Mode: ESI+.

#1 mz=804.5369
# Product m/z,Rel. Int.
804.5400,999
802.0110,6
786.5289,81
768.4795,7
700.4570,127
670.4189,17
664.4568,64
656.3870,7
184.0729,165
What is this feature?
Fragments: 786.5289 C42H77NO10P+, 700.4570 C37H67NO9P+, 664.4568 C34H67NO9P+. Tentative composition C42H79NO11P+. Estimated probability 0.59. It comes off at 2.9 min.

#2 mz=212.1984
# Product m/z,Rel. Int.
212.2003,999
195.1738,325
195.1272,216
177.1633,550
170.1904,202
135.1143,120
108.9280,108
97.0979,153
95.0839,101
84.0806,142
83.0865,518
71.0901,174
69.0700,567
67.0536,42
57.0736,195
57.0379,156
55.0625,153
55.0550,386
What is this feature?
By mass alone: 170.1904 C11H24N+, 67.0536 C5H7+. It comes off at 2.6 min.

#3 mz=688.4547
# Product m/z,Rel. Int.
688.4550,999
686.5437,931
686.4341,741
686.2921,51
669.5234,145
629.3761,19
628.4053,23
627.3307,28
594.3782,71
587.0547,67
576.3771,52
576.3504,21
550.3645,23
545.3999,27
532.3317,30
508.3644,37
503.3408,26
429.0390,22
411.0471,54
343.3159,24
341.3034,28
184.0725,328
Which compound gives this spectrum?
Assigned ions: 594.3782 C29H57NO9P+, 508.3644 C29H50NO6+. Tentative composition C36H67NO9P+. It comes off at 2.8 min.

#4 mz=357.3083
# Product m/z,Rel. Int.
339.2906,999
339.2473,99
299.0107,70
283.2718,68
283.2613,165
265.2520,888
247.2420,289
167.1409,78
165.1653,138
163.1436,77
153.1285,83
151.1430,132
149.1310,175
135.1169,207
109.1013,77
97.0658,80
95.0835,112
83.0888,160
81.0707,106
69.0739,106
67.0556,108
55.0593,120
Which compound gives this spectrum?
By mass alone: 163.1436 C7H19N2O2+, 135.1169 C10H15+, 109.1013 C8H13+, 81.0707 C6H9+. It comes off at 2.8 min.

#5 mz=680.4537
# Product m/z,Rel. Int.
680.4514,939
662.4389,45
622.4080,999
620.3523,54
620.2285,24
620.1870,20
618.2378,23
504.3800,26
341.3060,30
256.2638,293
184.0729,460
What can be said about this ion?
Formula candidates: C41H62NO7+ (70% of fragment height). It comes off at 2.5 min.

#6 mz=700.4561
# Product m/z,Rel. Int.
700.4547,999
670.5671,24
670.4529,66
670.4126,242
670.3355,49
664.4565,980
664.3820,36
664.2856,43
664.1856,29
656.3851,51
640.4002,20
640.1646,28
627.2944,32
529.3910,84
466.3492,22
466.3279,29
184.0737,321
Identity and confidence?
Tentative composition C37H67NO9P+. It comes off at 2.9 min.

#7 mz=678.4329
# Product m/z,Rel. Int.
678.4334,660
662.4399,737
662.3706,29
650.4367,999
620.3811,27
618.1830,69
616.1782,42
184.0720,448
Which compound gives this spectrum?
Formula candidates: C34H65NO10P+ (65% of fragment height); C36H60N3O9+ (66% of fragment height). Mass differences fit CO to 650.4367. It comes off at 2.3 min.

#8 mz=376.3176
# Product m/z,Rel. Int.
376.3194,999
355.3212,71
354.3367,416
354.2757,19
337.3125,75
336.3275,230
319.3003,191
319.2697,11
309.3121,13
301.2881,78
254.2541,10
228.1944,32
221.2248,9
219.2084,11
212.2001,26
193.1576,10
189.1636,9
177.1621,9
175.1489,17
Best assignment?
The ion is C22H43NNaO2+. Another ion of the same compound would help confirm this. It comes off at 2.7 min.

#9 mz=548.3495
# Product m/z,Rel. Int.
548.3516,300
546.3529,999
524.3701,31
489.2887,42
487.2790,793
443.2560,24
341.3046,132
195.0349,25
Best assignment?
Tentative composition C26H54NNaO7P+. The selected precursor is its M+2 isotope peak. Estimated probability 0.68. It comes off at 2.5 min.

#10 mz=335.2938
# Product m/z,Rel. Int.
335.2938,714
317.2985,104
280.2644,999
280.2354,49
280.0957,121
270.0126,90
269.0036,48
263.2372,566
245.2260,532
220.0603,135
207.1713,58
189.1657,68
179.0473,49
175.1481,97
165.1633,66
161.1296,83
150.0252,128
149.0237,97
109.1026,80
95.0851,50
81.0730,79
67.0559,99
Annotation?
Main product ions: 263.2372 C18H31O+, 245.2260 C18H29+, 175.1481 C13H19+, 165.1633 C12H21+. Tentative composition C22H39O2+. It comes off at 2.1 min.

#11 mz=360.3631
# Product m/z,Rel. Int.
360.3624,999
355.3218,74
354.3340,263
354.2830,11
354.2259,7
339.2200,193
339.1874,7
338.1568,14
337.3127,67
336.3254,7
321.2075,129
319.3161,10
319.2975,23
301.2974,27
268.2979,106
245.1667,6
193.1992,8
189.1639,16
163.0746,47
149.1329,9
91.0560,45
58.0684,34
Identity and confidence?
Tentative composition C25H46N+. It comes off at 2.4 min.

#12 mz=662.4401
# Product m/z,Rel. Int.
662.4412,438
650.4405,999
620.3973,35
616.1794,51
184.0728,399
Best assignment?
A weak lead: PS O-28:2, C34H64NO9P, [M+H]+. Estimated probability 0.61. It comes off at 2.3 min.

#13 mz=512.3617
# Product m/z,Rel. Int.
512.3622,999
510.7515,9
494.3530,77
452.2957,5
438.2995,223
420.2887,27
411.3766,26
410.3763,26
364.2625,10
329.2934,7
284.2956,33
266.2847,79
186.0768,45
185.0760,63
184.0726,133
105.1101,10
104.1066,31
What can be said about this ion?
Mass differences fit H2O to 494.3530. By mass alone: 104.1066 C5H14NO+. It comes off at 2.0 min.

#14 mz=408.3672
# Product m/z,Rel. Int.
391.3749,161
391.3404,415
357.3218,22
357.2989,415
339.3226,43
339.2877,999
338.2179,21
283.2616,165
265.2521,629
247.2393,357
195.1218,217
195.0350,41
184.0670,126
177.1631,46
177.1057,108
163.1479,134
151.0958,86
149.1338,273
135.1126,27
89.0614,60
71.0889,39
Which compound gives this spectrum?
Tentative composition C22H50NO5+. This scan alone may not settle the call. Some main peaks are unassigned, so the spectrum may be mixed. It comes off at 2.8 min.

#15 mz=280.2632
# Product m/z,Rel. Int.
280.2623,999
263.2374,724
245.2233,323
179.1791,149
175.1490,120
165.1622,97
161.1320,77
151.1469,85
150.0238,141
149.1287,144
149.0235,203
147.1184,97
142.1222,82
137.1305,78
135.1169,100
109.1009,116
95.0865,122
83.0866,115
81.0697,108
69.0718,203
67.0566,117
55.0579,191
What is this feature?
Peaks explained: 263.2374 C18H31O+, 179.1791 C13H23+, 95.0865 C7H11+. A weak lead: FA 18:2 amide, C18H33NO, [M+H]+. It comes off at 2.1 min.

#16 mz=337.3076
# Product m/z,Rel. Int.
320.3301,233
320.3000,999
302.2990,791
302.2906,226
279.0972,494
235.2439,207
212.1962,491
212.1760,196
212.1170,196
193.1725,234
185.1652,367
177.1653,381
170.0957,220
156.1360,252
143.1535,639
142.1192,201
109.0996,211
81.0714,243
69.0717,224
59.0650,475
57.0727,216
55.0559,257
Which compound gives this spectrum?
No confident match or formula. It comes off at 2.6 min.

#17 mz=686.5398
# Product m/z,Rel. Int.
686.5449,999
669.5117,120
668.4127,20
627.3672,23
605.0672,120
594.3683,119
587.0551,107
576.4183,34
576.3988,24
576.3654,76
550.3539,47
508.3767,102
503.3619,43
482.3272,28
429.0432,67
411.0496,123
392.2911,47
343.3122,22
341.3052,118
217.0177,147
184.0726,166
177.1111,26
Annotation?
Mass differences fit NH3 to 669.5117. It comes off at 2.8 min.

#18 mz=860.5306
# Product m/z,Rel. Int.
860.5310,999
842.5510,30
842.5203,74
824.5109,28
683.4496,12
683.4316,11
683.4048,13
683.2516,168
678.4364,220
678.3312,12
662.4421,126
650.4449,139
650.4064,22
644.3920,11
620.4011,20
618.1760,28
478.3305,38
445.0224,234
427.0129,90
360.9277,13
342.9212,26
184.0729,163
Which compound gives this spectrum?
Mass differences fit H2O to 842.5203, 2 H2O to 824.5109. It comes off at 2.3 min.

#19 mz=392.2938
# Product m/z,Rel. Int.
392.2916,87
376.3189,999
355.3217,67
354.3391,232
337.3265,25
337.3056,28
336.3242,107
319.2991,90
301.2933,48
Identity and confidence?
Tentative composition C22H43KNO2+. Another ion of the same compound would help confirm this. Some main peaks are unassigned, so the spectrum may be mixed. It comes off at 2.7 min.

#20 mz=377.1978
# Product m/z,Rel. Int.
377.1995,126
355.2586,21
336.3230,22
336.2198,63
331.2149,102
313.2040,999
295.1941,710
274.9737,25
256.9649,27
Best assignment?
Formula candidates: C22H25N4O2+ (54% of fragment height); C20H30N2O3P+ (59% of fragment height). It comes off at 2.3 min.

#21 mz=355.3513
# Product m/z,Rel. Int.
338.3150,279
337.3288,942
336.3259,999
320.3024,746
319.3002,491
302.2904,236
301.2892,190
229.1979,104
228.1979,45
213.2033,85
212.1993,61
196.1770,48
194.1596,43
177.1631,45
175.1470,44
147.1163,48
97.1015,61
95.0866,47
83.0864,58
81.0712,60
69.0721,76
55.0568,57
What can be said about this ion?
By mass alone: 97.1015 C7H13+, 83.0864 C6H11+. It comes off at 2.7 min.

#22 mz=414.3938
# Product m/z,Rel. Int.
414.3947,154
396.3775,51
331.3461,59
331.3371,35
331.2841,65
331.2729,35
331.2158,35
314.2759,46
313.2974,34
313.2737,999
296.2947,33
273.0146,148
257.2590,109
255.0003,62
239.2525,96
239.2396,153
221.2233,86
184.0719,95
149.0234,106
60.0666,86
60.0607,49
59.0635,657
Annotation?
Tentative composition C25H52NO3+. It comes off at 2.6 min.

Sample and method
Organism or sample type: Rattus norvegicus
Preparation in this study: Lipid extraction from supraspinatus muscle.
Sample metadata: health: rotator cuff tear; setting: left shoulder; material: supraspinatus muscle; time: 30 days after surgery
Data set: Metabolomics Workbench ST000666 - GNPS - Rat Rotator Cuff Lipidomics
